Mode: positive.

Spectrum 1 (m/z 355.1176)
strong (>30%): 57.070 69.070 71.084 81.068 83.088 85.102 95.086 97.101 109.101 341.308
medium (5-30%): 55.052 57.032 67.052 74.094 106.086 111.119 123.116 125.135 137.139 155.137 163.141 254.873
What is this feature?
Best ion formula, uncertain: C20H19O6+. Some main peaks are unassigned, so the spectrum may be mixed. tR 30.0 min.

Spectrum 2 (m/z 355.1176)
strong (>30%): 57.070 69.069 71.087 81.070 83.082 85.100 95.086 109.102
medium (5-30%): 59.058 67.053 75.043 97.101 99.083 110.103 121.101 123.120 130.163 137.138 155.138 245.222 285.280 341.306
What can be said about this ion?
Low-mass fragments fit 121.101 C9H13+, 97.101 C7H13+, 95.086 C7H11+, 81.070 C6H9+, 75.043 C3H7O2+, 69.069 C5H9+, 57.070 C4H9+. Formula: undetermined. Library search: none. tR 29.7 min.

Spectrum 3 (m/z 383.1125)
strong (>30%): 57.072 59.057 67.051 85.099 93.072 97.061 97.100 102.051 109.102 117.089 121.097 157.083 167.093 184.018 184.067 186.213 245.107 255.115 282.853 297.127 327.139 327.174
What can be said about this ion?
Best ion formula, uncertain: C21H19O7+. Some main peaks are unassigned, so the spectrum may be mixed. tR 30.0 min.

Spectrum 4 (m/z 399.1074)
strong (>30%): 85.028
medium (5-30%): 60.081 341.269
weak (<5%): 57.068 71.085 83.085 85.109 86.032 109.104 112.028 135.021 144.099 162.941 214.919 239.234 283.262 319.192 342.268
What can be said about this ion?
Low-mass fragments fit 85.028 C4H5O2+, 60.081 C3H10N+. Possible markers: 85.028 (the acylcarnitine marker). Formula: undetermined. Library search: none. tR 29.6 min.

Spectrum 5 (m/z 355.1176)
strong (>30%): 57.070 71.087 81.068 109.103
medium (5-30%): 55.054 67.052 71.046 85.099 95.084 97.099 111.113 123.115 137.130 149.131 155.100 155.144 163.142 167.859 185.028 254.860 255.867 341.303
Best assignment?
Best ion formula, uncertain: C20H19O6+. Some main peaks are unassigned, so the spectrum may be mixed. tR 29.9 min.

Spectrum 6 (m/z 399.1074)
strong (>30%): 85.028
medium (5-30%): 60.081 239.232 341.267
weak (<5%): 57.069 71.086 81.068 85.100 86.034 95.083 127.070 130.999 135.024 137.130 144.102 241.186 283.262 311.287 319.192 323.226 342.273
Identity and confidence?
Low-mass fragments fit 85.028 C4H5O2+, 60.081 C3H10N+. Possible markers: 85.028 (the acylcarnitine marker). Formula: undetermined. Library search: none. tR 29.5 min.

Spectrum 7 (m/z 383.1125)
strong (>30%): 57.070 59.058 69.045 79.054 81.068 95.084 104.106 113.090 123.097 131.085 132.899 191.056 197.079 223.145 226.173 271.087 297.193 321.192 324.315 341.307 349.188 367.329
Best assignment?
Best ion formula, uncertain: C21H19O7+. tR 29.8 min.

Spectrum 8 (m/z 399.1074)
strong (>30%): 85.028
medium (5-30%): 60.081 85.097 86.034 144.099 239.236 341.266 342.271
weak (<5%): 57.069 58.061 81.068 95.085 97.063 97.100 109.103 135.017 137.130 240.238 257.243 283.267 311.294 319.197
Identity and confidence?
Low-mass fragments fit 85.028 C4H5O2+, 60.081 C3H10N+. Possible markers: 85.028 (the acylcarnitine marker). Formula: undetermined. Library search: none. tR 30.0 min.

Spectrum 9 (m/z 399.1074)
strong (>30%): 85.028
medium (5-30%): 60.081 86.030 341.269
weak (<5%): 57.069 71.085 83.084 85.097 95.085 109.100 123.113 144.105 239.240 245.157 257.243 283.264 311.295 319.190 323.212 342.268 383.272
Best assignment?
Low-mass fragments fit 85.028 C4H5O2+, 60.081 C3H10N+. Possible markers: 85.028 (the acylcarnitine marker). Formula: undetermined. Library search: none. tR 29.7 min.

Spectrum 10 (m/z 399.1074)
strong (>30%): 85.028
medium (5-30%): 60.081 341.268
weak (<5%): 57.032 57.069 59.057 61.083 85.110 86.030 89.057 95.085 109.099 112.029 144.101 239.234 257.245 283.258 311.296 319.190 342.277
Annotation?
Low-mass fragments fit 85.028 C4H5O2+, 60.081 C3H10N+. Possible markers: 85.028 (the acylcarnitine marker). Formula: undetermined. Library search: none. tR 29.8 min.

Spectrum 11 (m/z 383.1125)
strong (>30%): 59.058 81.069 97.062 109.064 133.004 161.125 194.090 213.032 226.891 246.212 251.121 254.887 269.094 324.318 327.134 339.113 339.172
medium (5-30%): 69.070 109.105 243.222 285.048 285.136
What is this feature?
Precursor loses H3PO4 to 285.136. Low-mass fragments fit 69.070 C5H9+. Formula: undetermined. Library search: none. tR 29.7 min.

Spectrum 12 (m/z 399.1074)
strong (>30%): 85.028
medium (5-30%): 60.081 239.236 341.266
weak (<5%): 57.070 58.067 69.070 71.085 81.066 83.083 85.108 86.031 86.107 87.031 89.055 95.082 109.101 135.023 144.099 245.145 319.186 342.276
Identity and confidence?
Low-mass fragments fit 85.028 C4H5O2+, 60.081 C3H10N+. Possible markers: 85.028 (the acylcarnitine marker). Formula: undetermined. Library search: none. tR 29.8 min.

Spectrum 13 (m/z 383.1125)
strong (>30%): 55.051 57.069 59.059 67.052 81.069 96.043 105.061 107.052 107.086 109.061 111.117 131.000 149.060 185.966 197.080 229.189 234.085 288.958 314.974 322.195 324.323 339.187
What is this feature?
Best ion formula, uncertain: C21H19O7+. Some main peaks are unassigned, so the spectrum may be mixed. tR 29.9 min.

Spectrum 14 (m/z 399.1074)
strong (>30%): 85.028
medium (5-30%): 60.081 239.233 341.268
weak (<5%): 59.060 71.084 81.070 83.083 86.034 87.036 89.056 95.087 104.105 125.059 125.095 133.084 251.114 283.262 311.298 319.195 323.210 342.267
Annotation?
Low-mass fragments fit 85.028 C4H5O2+, 60.081 C3H10N+. Possible markers: 85.028 (the acylcarnitine marker). Formula: undetermined. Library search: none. tR 29.6 min.

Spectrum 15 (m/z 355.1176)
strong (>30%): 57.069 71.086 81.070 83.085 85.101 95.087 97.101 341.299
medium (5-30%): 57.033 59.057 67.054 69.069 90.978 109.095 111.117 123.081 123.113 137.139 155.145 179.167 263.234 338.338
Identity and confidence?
Best ion formula, uncertain: C20H19O6+. tR 29.8 min.

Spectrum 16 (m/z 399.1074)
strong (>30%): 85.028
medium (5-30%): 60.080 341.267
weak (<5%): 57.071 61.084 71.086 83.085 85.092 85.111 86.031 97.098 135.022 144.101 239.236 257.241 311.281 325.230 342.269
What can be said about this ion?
Low-mass fragments fit 85.028 C4H5O2+, 60.080 C3H10N+. Possible markers: 85.028 (the acylcarnitine marker). Formula: undetermined. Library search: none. tR 29.9 min.

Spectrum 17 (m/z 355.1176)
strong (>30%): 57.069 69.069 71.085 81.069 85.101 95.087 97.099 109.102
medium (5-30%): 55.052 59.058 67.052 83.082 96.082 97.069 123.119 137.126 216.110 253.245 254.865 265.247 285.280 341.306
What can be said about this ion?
Best ion formula, uncertain: C20H19O6+. tR 29.8 min.

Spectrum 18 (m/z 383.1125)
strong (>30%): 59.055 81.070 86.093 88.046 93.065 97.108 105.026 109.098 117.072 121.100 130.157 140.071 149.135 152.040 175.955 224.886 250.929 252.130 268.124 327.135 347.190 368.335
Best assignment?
Low-mass fragments fit 81.070 C6H9+. Formula: undetermined. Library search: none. tR 29.6 min.

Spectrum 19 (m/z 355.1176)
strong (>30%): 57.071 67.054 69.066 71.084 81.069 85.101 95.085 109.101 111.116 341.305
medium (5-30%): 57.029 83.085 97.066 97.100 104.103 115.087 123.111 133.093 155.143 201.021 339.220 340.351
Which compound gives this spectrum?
Best ion formula, uncertain: C20H19O6+. tR 29.7 min.

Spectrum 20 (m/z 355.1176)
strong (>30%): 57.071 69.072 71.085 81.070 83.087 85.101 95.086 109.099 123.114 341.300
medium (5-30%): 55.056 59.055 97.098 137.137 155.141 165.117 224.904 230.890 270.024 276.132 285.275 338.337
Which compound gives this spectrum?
Best ion formula, uncertain: C20H19O6+. Some main peaks are unassigned, so the spectrum may be mixed. tR 29.5 min.

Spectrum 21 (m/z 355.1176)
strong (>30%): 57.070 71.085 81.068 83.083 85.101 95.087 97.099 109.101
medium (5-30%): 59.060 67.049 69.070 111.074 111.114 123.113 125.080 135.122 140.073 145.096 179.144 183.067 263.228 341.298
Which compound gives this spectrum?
Best ion formula, uncertain: C20H19O6+. tR 29.6 min.

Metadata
Organism or sample type: Homo sapiens
Instrument: 6520 Quadrupole Time-of-Flight LC/MS
Study design: In vitro metabolism of curcumin by human liver microsomes, analysed by LC-MS to detect curcumin metabolites.
Preparation in this study: Curcumin incubated with human liver microsomes in vitro; analysed by LC-QTOF MS on an Agilent 6520.
Run details: setting: in vitro incubation; material: human liver microsomes; treatment: curcumin
Study: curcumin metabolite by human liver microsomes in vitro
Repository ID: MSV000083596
